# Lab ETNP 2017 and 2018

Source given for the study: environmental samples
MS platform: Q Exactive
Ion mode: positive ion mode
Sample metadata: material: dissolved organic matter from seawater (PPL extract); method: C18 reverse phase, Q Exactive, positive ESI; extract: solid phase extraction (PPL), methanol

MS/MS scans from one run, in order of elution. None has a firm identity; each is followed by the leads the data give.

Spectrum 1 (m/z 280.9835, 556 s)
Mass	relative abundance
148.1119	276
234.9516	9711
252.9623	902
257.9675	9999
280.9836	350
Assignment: Likely inorganic or metal-containing ion.

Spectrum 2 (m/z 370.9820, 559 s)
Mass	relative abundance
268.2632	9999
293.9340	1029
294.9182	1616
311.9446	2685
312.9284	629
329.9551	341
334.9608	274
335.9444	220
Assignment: Likely inorganic or metal-containing ion.

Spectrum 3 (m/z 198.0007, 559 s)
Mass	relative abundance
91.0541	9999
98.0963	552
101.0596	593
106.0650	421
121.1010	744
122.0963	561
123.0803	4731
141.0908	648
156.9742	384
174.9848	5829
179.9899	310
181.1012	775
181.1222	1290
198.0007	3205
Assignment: No formula scored well. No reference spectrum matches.

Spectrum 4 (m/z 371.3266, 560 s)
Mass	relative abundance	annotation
268.2634	9999	C17H34NO+
293.9341	786
294.9183	1321
311.9448	2082
312.9286	540
329.9556	250
334.9608	240
Assignment: Best ion formula, uncertain: C21H43N2O3+.

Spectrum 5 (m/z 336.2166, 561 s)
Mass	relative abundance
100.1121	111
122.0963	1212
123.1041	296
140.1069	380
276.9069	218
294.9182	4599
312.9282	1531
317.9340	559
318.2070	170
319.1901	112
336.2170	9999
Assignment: Composition C19H30NO4+; not identified further. This scan alone may not settle the call.

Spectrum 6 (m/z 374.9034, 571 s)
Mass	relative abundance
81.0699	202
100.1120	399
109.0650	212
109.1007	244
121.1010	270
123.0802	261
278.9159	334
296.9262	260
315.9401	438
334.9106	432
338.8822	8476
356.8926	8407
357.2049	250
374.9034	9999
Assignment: Likely inorganic or metal-containing ion.

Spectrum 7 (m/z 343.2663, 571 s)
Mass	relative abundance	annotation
77.0055	1506	C2H5OS+
81.0700	1997	C6H9+
83.0856	716	C6H11+
95.0159	9999	C2H7O2S+
95.0855	2318	C7H11+
97.1012	791	C7H13+
109.1012	1478	C8H13+
118.0318	1599
123.1169	627	C9H15+
240.2325	743
287.2026	430
307.2440	649
325.2557	7065	C20H37OS+ (loss of H2O)
343.2661	948	C20H39O2S+ precursor
Assignment: Ion C20H39O2S+, likely [M+H]+ of C20H38O2S; structure open.
Ranked candidates for C20H38O2S [M+H]+: CCCCCC=CCC=CCCCCCCCCS(=O)CCO (in silico): 0.18; other: 0.82

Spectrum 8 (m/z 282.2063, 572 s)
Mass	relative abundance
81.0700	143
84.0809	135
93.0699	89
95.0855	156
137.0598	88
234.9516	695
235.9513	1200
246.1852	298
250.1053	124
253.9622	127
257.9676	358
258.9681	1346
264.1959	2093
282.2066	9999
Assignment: Best ion formula, uncertain: C16H28NO3+.
